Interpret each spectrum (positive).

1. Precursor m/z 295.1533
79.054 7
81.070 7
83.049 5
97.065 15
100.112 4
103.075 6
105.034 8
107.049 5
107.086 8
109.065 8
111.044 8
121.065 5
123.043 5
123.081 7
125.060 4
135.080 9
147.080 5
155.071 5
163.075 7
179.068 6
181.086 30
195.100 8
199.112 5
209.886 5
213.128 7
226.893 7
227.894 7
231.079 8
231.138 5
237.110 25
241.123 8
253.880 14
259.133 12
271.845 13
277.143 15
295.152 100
Losses from the precursor: H2O to 277.143, 2 H2O to 259.133, CH2O2 + H2O to 231.138. Low-mass fragments fit 155.071 C8H11O3+, 125.060 C7H9O2+, 111.044 C6H7O2+, 107.086 C8H11+, 103.075 C5H11O2+, 100.112 C6H14N+, 97.065 C6H9O+, 81.070 C6H9+, 79.054 C6H7+. Formula: undetermined. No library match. It comes off at 2.5 min.

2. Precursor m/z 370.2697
83.049 4
89.124 4
109.065 4
109.101 7 C8H13+
133.101 4 C10H13+
135.117 7 C10H15+
139.135 5
143.087 3
175.149 7 C13H19+ (C6H17N3O4 lost)
193.159 11 C13H21O+ (C6H15N3O3 lost)
196.133 4 C11H18NO2+ (C8H18N2O2 lost)
250.193 6
250.217 77 C16H28NO+ (C3H8N2O3 lost)
258.011 4
297.217 100 C16H29N2O3+ (C3H7NO lost)
317.138 8
334.060 3
335.149 8
370.269 33 precursor
Ion C19H36N3O4+, likely [M+H]+ of C19H35N3O4; structure open. It comes off at 2.5 min.

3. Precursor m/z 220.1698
105.033 3 C7H5O+ (C7H17N lost)
107.049 67 C7H7O+ (C7H15N lost)
114.128 55 C7H16N+ (C7H6O lost)
122.060 2
128.951 3
146.961 2
202.123 2
220.170 100 precursor
Tentatively 2-[[cyclohexyl(methyl)amino]methyl]phenol, CN(Cc1ccccc1O)C1CCCCC1 (C14H21NO, [M+H]+). Class: Benzene and substituted derivatives. It comes off at 2.5 min.
Structure candidates for C14H21NO [M+H]+, most likely first: 2-[[cyclohexyl(methyl)amino]methyl]phenol, CN(Cc1ccccc1O)C1CCCCC1, p=0.59; none of these, p=0.41

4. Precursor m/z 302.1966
81.070 13 C6H9+
93.070 13 C7H9+
95.086 24 C7H11+
97.065 24 C6H9O+
99.044 68 C5H7O2+
101.059 15 C5H9O2+
102.091 32
107.086 11 C8H11+ (C7H17NO5 lost)
109.065 11 C7H9O+ (C8H19NO4 lost)
111.081 20 C7H11O+ (C8H17NO4 lost)
113.060 13 C6H9O2+ (C9H19NO3 lost)
119.049 20 C8H7O+ (C7H21NO4 lost)
119.086 14 C9H11+ (C6H17NO5 lost)
121.102 22 C9H13+ (C6H15NO5 lost)
123.080 38
123.117 11 C9H15+ (C6H13NO5 lost)
125.060 24 C7H9O2+ (C8H19NO3 lost)
133.101 14 C10H13+ (C5H15NO5 lost)
135.080 11 C9H11O+ (C6H17NO4 lost)
139.076 25 C8H11O2+ (C7H17NO3 lost)
145.101 11 C11H13+ (C4H15NO5 lost)
157.101 11 C12H13+ (C3H15NO5 lost)
161.096 23 C11H13O+ (C4H15NO4 lost)
165.091 12 C10H13O2+ (C5H15NO3 lost)
173.096 12 C12H13O+ (C3H15NO4 lost)
175.112 13 C12H15O+ (C3H13NO4 lost)
178.893 13
179.107 17
203.107 26 C13H15O2+ (C2H13NO3 lost)
206.888 61
224.899 100
239.128 11 C13H19O4+ (C2H9NO lost)
249.148 18 C15H21O3+ (2 H2O + NH3 lost)
267.159 24 C15H23O4+ (H2O + NH3 lost)
278.872 40
302.196 42 precursor
Best ion formula, uncertain: C15H28NO5+. A better scan would help confirm this. It comes off at 2.6 min.

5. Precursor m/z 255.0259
76.022 33 C2H6NS+ (C8H5NO2S lost)
95.086 5 C7H11+ (C3N2O2S2 lost)
104.016 6 C3H6NOS+ (C7H5NOS lost)
123.081 5
137.096 6
149.030 45 C8H7NS+•
165.978 3
178.056 98 C9H10N2S+•
179.064 9 C9H11N2S+ (CO2S lost)
179.107 4
237.091 4
255.026 100 precursor
Best ion formula, uncertain: C10H11N2O2S2+. It comes off at 2.6 min.

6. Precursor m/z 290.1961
81.070 11 C6H9+
91.054 10 C7H7+ (C7H21NO5 lost)
93.070 14 C7H9+ (C7H19NO5 lost)
95.049 9 C6H7O+ (C8H21NO4 lost)
97.065 18 C6H9O+ (C8H19NO4 lost)
99.044 9 C5H7O2+ (C9H21NO3 lost)
99.080 22 C6H11O+ (C8H17NO4 lost)
101.060 28 C5H9O2+ (C9H19NO3 lost)
107.086 14 C8H11+ (C6H17NO5 lost)
109.065 33 C7H9O+ (C7H19NO4 lost)
109.101 7 C8H13+ (C6H15NO5 lost)
111.044 20 C6H7O2+ (C8H21NO3 lost)
111.081 8 C7H11O+ (C7H17NO4 lost)
113.060 14 C6H9O2+ (C8H19NO3 lost)
115.076 12 C6H11O2+ (C8H17NO3 lost)
119.085 12 C9H11+ (C5H17NO5 lost)
121.101 17 C9H13+ (C5H15NO5 lost)
123.080 27
123.117 10 C9H15+ (C5H13NO5 lost)
125.060 9 C7H9O2+ (C7H19NO3 lost)
127.075 34 C7H11O2+ (C7H17NO3 lost)
133.101 15 C10H13+ (C4H15NO5 lost)
139.112 12 C9H15O+ (C5H13NO4 lost)
157.122 8 C9H17O2+ (C5H11NO3 lost)
159.118 8 C12H15+ (C2H13NO5 lost)
167.107 16
169.086 100
185.118 12 C10H17O3+ (C4H11NO2 lost)
219.138 9 C14H19O2+ (H9NO3 lost)
227.128 28 C12H19O4+ (C2H9NO lost)
227.164 13 C13H23O3+ (CH5NO2 lost)
237.149 12 C14H21O3+ (2 H2O + NH3 lost)
255.102 10
255.126 8
273.113 11
290.199 8 precursor
Ion C14H28NO5+, likely [M+NH4]+ of C14H24O5; structure open. It comes off at 2.6 min.

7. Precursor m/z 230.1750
79.055 15 C6H7+ (C6H17NO3 lost)
81.070 16 C6H9+ (C6H15NO3 lost)
91.054 9 C7H7+ (C5H17NO3 lost)
93.070 12 C7H9+ (C5H15NO3 lost)
95.049 7 C6H7O+ (C6H17NO2 lost)
95.085 6 C7H11+ (C5H13NO3 lost)
97.065 11 C6H9O+ (C6H15NO2 lost)
105.070 8 C8H9+ (C4H15NO3 lost)
107.049 7 C7H7O+ (C5H17NO2 lost)
107.086 17 C8H11+ (C4H13NO3 lost)
109.065 12 C7H9O+ (C5H15NO2 lost)
119.049 27 C8H7O+ (C4H17NO2 lost)
119.086 9 C9H11+ (C3H13NO3 lost)
121.101 9 C9H13+ (C3H11NO3 lost)
123.080 6
125.096 13 C8H13O+ (C4H11NO2 lost)
131.086 8 C10H11+ (C2H13NO3 lost)
132.044 52
133.028 11
134.060 6
135.080 6 C9H11O+ (C3H13NO2 lost)
137.060 18
137.096 7 C9H13O+ (C3H11NO2 lost)
139.111 14 C9H15O+ (C3H9NO2 lost)
149.096 16 C10H13O+ (C2H11NO2 lost)
153.091 7 C9H13O2+ (C3H11NO lost)
155.070 9
167.107 10 C10H15O2+ (C2H9NO lost)
177.091 14
195.101 19
195.138 10 C12H19O2+ (H2O + NH3 lost)
212.105 17
212.165 23 C12H22NO2+ (H2O lost)
213.058 8
213.112 14
230.175 100 precursor
Best ion formula, uncertain: C12H24NO3+. It comes off at 2.6 min.

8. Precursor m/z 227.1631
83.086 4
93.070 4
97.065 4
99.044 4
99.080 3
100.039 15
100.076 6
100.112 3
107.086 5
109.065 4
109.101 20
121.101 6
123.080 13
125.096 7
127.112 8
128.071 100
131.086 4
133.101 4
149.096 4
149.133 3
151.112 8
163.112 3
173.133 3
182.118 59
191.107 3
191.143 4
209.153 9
Composition C13H23O3+; not identified further. A better scan would help confirm this. Some main peaks are unassigned, so the spectrum may be mixed. It comes off at 2.5 min.

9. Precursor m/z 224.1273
79.055 4 C6H7+ (C6H11NO3 lost)
83.086 15 C6H11+ (C6H7NO3 lost)
90.948 4
91.054 9 C7H7+ (C5H11NO3 lost)
95.049 9 C6H7O+ (C6H11NO2 lost)
98.060 4 C5H8NO+ (C7H10O2 lost)
105.070 3 C8H9+ (C4H9NO3 lost)
107.049 17 C7H7O+ (C5H11NO2 lost)
109.065 4 C7H9O+ (C5H9NO2 lost)
113.964 42
114.055 6 C5H8NO2+ (C7H10O lost)
117.070 7 C9H9+ (C3H9NO3 lost)
119.049 6 C8H7O+ (C4H11NO2 lost)
124.039 29 C6H6NO2+ (C6H12O lost)
129.070 6 C10H9+ (C2H9NO3 lost)
131.974 16
133.065 5 C9H9O+ (C3H9NO2 lost)
135.099 4
141.959 39
142.050 22 C6H8NO3+ (C6H10 lost)
145.052 7 C9H7NO+•
145.064 8 C10H9O+ (C2H9NO2 lost)
147.081 5 C10H11O+ (C2H7NO2 lost)
159.969 36
161.096 11 C11H13O+ (CH5NO2 lost)
164.115 9
171.080 11 C12H11O+ (2 H2O + NH3 lost)
178.123 5 C11H16NO+ (CH2O2 lost)
182.118 4 C10H16NO2+ (C2H2O lost)
183.121 5
189.091 41 C12H13O2+ (H2O + NH3 lost)
196.133 11 C11H18NO2+ (CO lost)
206.117 17 C12H16NO2+ (H2O lost)
207.101 26 C12H15O3+ (NH3 lost)
209.788 3
224.128 100 precursor
Best ion formula, uncertain: C12H18NO3+. This spectrum alone may not be enough to confirm it. It comes off at 2.5 min.

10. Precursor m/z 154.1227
83.086 16 C6H11+ (C3H5NO lost)
136.112 15 C9H14N+ (H2O lost)
154.123 100 precursor
Ion C9H16NO+, likely [M+H]+ of C9H15NO; structure open. It comes off at 2.6 min.

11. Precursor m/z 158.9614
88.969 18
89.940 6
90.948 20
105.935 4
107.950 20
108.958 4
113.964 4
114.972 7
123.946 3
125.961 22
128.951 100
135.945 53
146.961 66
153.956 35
Likely inorganic or metal-containing ion. It comes off at 2.4 min.

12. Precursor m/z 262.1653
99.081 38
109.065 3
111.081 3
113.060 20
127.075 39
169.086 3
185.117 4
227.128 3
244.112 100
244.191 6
Ion C12H24NO5+, likely [M+NH4]+ of C12H20O5; structure open. It comes off at 2.7 min.

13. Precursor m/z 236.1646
101.060 3
107.049 37 C7H7O+ (C7H15NO lost)
130.123 100 C7H16NO+ (C7H6O lost)
236.165 30 precursor
Ion C14H22NO2+, likely [M+H]+ of C14H21NO2; structure open. It comes off at 2.6 min.

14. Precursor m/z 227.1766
83.086 3
100.039 16 C4H6NO2+ (C8H17N lost)
100.076 5 C5H10NO+ (C7H13NO lost)
109.101 4
121.101 4
123.080 6
128.071 100 C6H10NO2+ (C6H13N lost)
149.096 4
182.118 59 C10H16NO2+ (C2H7N lost)
227.176 9 precursor
Ion C12H23N2O2+, likely [M+H]+ of C12H22N2O2; structure open. It comes off at 2.6 min.

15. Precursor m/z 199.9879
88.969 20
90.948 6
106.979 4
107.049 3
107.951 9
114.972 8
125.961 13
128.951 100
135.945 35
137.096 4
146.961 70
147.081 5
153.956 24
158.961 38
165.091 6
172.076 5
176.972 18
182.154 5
Likely inorganic or metal-containing ion. It comes off at 2.5 min.

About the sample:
Source: Marinobacter
Acquired on: Q Exactive
Preparation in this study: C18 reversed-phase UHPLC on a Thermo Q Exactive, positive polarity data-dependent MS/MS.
Treatment: iron 3 mM
Title: Bacterial inhibitory zone exp 20190118
